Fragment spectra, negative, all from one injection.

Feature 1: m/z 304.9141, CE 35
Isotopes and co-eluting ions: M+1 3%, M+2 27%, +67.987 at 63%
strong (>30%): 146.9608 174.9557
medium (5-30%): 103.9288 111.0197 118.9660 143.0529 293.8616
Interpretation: Reads as inorganic or metal-containing ion. Confidence 0.80. tR 12.3 min.

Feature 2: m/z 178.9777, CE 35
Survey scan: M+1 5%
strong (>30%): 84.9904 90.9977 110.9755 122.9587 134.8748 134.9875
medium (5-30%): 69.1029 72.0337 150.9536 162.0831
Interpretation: Reads as inorganic or metal-containing ion. Confidence 0.80. tR 12.3 min.

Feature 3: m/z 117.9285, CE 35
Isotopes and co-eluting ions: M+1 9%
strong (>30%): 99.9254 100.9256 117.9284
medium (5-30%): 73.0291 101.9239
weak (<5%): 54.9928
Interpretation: Reads as inorganic or metal-containing ion. Confidence 0.80. tR 12.3 min.

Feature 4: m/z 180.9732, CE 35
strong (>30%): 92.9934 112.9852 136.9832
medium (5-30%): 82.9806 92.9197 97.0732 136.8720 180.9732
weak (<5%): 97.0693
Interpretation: Reads as inorganic or metal-containing ion. Confidence 0.80. The spectrum may be mixed. tR 12.3 min.

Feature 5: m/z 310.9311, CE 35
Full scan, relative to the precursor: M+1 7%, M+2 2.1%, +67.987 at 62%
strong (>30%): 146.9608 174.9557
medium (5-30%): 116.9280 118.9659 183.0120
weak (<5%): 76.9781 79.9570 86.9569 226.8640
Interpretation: Reads as inorganic or metal-containing ion. Confidence 0.80. tR 12.3 min.

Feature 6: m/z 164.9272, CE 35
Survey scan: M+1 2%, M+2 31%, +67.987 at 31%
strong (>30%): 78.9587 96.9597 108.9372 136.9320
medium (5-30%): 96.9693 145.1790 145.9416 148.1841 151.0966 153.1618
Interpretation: Reads as inorganic or metal-containing ion. Confidence 0.80. tR 12.3 min.

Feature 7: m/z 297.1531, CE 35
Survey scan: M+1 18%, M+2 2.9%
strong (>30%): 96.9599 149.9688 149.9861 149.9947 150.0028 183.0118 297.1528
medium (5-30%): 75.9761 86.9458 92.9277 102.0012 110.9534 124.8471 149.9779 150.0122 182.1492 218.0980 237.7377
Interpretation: Composition C16H25O3S-; not identified further. This scan alone may not settle the call. Some main peaks are unassigned, so the spectrum may be mixed. tR 12.3 min.

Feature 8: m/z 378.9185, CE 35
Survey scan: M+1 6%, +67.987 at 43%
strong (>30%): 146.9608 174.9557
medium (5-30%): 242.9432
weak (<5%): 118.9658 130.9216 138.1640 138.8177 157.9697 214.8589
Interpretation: Reads as inorganic or metal-containing ion. Confidence 0.80. tR 12.3 min.

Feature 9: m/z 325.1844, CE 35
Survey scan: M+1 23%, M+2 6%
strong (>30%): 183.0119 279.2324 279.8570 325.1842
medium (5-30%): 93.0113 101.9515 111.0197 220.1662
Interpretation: Composition C18H29O3S-; not identified further. This scan alone may not settle the call. tR 12.3 min.

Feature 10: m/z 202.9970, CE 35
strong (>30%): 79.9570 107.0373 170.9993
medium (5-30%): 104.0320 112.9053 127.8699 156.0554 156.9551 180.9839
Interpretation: Reads as multiply charged ion. This ion alone may not settle the call. Confidence 0.90. tR 12.3 min.

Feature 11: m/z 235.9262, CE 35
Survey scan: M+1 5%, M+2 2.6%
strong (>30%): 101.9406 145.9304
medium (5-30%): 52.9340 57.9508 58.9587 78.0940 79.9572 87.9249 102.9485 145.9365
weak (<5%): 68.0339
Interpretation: Reads as inorganic or metal-containing ion. Confidence 0.80. tR 12.3 min.

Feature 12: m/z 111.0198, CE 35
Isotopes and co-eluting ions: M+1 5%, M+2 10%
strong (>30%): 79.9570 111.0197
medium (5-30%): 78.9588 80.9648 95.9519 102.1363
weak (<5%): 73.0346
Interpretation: Reads as inorganic or metal-containing ion. Confidence 0.80. tR 12.3 min.

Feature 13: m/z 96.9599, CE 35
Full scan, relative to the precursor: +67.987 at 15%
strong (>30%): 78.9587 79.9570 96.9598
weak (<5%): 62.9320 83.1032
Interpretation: Composition HO4S-; not identified further. May be an in-source fragment. tR 12.3 min.

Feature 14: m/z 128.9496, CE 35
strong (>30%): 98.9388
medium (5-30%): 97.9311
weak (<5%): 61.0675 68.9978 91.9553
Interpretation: Reads as inorganic or metal-containing ion. This scan alone may not settle the call. Confidence 0.78. The spectrum may be mixed. tR 12.3 min.

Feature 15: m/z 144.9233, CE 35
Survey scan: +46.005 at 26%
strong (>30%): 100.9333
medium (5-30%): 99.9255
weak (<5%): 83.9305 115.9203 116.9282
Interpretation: Reads as inorganic or metal-containing ion. Confidence 0.80. tR 12.3 min.

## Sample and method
Organism: Homo sapiens
Acquired on: Thermo Fusion Tribrid Orbitrap
Preparation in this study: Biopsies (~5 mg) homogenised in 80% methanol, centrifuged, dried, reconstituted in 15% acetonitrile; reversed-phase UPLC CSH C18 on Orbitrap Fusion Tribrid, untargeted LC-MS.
Material: colon biopsy
Clinical group: non-IBD control
Treatment: none (non-IBD control)
Run details: sample source: Biopsy; factor: Control
Data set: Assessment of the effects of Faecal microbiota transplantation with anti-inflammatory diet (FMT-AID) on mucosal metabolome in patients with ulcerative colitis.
